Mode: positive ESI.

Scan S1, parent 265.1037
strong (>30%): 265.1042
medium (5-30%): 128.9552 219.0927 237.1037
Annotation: Tentative composition C12H18NaO5+. A better scan would help confirm this. tR 248 s.

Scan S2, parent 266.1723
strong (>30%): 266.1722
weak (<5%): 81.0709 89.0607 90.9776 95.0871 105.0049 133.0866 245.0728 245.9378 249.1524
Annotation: Tentative composition C13H25NNaO3+. This ion alone may not settle the call. tR 225 s.

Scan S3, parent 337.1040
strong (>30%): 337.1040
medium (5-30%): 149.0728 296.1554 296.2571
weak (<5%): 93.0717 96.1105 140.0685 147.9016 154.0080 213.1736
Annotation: Composition C18H18NaO5+; not identified further. This ion alone may not settle the call. tR 266 s.

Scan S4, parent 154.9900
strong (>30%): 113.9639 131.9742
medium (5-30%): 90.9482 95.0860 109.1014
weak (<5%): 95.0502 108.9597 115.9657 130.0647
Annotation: Likely iron adduct ion: FeC4H7N2O+. tR 229 s.

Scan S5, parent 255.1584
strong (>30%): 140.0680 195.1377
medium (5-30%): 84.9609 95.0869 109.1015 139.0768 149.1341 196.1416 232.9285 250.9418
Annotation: Likely formula C14H22O4 ([M+H]+, ion C14H23O4+). Much of the strong signal is not assigned to this ion. tR 252 s.

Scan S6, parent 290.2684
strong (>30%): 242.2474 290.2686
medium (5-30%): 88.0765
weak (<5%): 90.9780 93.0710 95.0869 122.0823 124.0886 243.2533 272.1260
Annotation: Tentative composition C16H36NO3+. A better scan would help confirm this. tR 268 s.
Peak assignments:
- 290.2686 C16H36NO3+ precursor
- 242.2474 C15H32NO+ (CH4O2 lost)
- 122.0823 C4H12NO3+ (C12H24 lost)
- 88.0765 C4H10NO+

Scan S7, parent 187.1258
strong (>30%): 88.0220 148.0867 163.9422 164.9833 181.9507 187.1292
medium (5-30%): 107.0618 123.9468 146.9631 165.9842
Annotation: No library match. No confident formula. tR 224 s.

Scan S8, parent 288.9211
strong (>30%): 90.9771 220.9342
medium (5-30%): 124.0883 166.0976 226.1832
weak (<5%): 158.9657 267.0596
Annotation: Reads as inorganic or metal-containing ion. tR 235 s.

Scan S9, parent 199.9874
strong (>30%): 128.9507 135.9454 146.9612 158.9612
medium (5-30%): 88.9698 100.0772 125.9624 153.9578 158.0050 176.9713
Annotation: Reads as inorganic or metal-containing ion. tR 230 s.

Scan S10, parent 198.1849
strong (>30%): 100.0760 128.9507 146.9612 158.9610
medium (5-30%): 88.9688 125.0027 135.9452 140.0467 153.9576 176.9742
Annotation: Composition C12H24NO+; not identified further. A better scan would help confirm this. Much of the strong signal is not assigned to this ion. tR 224 s.

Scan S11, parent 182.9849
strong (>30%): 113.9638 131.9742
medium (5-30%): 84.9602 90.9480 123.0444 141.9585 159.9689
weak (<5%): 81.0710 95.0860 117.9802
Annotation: Reads as inorganic or metal-containing ion. tR 242 s.

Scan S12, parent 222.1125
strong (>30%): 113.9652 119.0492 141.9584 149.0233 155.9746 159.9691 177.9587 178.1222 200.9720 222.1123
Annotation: Tentative composition C12H16NO3+. A better scan would help confirm this. Much of the strong signal is not assigned to this ion. tR 264 s.

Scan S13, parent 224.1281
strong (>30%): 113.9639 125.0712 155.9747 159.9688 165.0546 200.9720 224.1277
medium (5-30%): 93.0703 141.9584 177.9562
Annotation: Tentative composition C12H18NO3+. This ion alone may not settle the call. Much of the strong signal is not assigned to this ion. tR 232 s.

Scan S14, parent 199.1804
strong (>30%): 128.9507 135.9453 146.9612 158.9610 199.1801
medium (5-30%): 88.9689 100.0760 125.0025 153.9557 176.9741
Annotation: Tentative composition C11H23N2O+. This ion alone may not settle the call. Much of the strong signal is not assigned to this ion. tR 223 s.

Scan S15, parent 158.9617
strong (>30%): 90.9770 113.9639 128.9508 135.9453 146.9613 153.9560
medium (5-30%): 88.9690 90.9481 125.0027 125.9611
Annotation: Reads as inorganic or metal-containing ion. tR 263 s.

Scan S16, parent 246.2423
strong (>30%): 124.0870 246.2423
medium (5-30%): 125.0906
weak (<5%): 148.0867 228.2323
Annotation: Composition C14H32NO2+; not identified further. tR 227 s.

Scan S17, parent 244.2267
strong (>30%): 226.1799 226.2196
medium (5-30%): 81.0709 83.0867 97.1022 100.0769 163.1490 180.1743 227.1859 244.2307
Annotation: Composition C14H30NO2+; not identified further. tR 231 s.

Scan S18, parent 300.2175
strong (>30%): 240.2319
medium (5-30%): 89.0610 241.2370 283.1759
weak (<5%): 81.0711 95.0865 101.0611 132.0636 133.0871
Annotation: Tentative composition C16H30NO4+. A better scan would help confirm this. tR 255 s.
Peak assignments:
- 95.0865 C7H11+

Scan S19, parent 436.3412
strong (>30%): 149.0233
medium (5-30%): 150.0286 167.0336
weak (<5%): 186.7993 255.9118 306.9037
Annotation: Likely formula C26H42O4 ([M+NH4]+, ion C26H46NO4+). Class: Benzene and substituted derivatives. tR 256 s.
Structure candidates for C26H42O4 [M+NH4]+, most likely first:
- Dinonyl phthalate, CCCCCCCCCOC(=O)c1ccccc1C(=O)OCCCCCCCCC: 0.10
- dinonan-2-yl benzene-1,3-dicarboxylate, CCCCCCCC(C)OC(=O)c1cccc(C(=O)OC(C)CCCCCCC)c1: 0.03
- Di(2,6-dimethyl-4-heptyl) phthalate, CC(C)CC(CC(C)C)OC(=O)c1ccccc1C(=O)OC(CC(C)C)CC(C)C: 0.03
- something else: 0.84
Peak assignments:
- 167.0336 C8H7O4+
- 149.0233 C8H5O3+

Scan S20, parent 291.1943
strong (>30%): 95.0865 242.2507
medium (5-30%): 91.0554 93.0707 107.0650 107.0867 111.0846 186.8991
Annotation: Composition C18H27O3+; not identified further. A better scan would help confirm this. tR 270 s.

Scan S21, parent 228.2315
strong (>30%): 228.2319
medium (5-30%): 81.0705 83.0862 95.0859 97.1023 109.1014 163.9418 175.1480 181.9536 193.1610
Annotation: Tentative composition C14H30NO+. tR 255 s.

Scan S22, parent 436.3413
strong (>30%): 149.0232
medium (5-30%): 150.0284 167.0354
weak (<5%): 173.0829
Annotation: Composition C26H46NO4+; not identified further. Class: Benzene and substituted derivatives. A better scan would help confirm this. tR 235 s.
Structure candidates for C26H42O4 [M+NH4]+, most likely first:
- Dinonyl phthalate, CCCCCCCCCOC(=O)c1ccccc1C(=O)OCCCCCCCCC: 0.12
- 2-octadecoxycarbonylbenzoic acid, CCCCCCCCCCCCCCCCCCOC(=O)c1ccccc1C(=O)O: 0.05
- bis(2-ethylheptyl) benzene-1,2-dicarboxylate, CCCCCC(CC)COC(=O)c1ccccc1C(=O)OCC(CC)CCCCC: 0.05
- Octyl decyl phthalate, CCCCCCCCCCOC(=O)c1ccccc1C(=O)OCCCCCCCC: 0.05
- 2-(16-methylheptadecan-7-yloxycarbonyl)benzoic acid, CCCCCCC(CCCCCCCCC(C)C)OC(=O)c1ccccc1C(=O)O: 0.03
- something else: 0.70
Peak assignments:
- 149.0232 C8H5O3+

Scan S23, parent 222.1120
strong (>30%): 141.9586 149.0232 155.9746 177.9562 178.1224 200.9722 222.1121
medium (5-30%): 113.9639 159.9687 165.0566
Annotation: Composition C12H16NO3+; not identified further. A better scan would help confirm this. tR 242 s.

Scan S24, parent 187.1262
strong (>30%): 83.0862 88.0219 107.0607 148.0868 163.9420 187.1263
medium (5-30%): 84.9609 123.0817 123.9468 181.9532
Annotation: Tentative composition C9H19N2S+. Much of the strong signal is not assigned to this ion. tR 263 s.

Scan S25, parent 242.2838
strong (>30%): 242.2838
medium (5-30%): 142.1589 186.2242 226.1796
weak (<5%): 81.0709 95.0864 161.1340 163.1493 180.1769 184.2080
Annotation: Composition C16H36N+; not identified further. tR 236 s.

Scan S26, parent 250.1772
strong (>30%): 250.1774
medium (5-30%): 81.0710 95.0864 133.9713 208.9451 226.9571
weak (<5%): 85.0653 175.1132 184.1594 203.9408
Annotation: Composition C13H25NNaO2+; not identified further. This ion alone may not settle the call. tR 254 s.

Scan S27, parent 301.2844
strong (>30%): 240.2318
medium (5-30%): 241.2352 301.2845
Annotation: [M+H]+ of C17H36N2O2; probably lauramidopropyl dimethylamine oxide, CCCCCCCCCCCC(=O)NCCC[N+](C)(C)[O-] or a near isomer. Class: Fatty Acyls. tR 267 s.
Structure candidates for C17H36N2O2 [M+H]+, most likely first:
- lauramidopropyl dimethylamine oxide, CCCCCCCCCCCC(=O)NCCC[N+](C)(C)[O-]: 0.76
- something else: 0.24
Peak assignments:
- 301.2845 C17H37N2O2+ precursor
- 240.2318 C15H30NO+ (C2H7NO lost)

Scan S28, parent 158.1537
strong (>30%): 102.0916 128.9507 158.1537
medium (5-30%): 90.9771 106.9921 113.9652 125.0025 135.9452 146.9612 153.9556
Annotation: Tentative composition C9H20NO+. tR 240 s.

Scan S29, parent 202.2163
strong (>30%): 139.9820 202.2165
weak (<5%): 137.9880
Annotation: Tentative composition C12H28NO+. A better scan would help confirm this. tR 225 s.

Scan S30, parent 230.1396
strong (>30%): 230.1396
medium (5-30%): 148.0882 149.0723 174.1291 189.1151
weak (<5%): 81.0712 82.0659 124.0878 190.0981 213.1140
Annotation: Composition C12H16N5+; not identified further. A better scan would help confirm this. tR 260 s.

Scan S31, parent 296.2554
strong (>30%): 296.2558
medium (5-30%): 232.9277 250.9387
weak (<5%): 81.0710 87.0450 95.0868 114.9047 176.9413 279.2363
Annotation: Tentative composition C16H35NNaO2+. This ion alone may not settle the call. tR 268 s.

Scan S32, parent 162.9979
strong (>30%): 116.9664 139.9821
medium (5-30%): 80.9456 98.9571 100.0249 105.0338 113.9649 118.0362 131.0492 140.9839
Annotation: Reads as inorganic or metal-containing ion. tR 248 s.

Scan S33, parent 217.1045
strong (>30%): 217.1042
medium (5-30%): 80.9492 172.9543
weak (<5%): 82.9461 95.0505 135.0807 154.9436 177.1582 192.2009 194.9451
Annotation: Reads as inorganic or metal-containing ion. tR 269 s.

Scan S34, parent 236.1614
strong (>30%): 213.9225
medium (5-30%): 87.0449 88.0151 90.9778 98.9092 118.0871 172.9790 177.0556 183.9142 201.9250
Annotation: Reads as inorganic or metal-containing ion. tR 226 s.

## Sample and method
Listed for the study as a whole: Homo sapiens, environmental samples
Acquired on: Orbitrap (Q-Exactive)
Study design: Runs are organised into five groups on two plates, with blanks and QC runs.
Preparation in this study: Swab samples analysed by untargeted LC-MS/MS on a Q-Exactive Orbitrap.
Material: swab
